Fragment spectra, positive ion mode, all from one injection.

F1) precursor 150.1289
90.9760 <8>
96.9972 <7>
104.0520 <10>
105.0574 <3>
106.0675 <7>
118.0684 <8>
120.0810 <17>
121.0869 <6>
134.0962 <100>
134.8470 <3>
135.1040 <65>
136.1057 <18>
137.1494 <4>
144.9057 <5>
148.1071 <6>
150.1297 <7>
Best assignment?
Ion formula probably C10H16N+. A better scan would help confirm this. Retention 3.7 min.
Fragment ions: 134.0962 C9H12N+; 120.0810 C8H10N+

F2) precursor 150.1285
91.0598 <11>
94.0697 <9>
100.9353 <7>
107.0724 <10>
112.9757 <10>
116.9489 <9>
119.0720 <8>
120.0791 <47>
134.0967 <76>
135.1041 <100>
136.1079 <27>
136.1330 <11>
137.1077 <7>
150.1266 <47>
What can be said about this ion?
Ion formula probably C10H16N+. A better scan would help confirm this. Retention 4.2 min.
Fragment ions: 150.1266 C10H16N+ precursor; 134.0967 C9H12N+; 120.0791 C8H10N+

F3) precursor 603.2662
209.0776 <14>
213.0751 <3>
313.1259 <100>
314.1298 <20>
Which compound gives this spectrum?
Ion formula probably C26H44NaO14+. Retention 4.0 min.
Fragment ions: 209.0776 C9H14NaO4+

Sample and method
Species named by the depositors: Scleractinia
Acquired on: maXis
Preparation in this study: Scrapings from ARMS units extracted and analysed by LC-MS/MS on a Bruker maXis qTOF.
Method: maXis qTOF LC-MS
Material: ARMS unit scrapings
Setting: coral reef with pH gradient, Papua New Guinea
Study: Papua New Guinea pH gradient ARMS
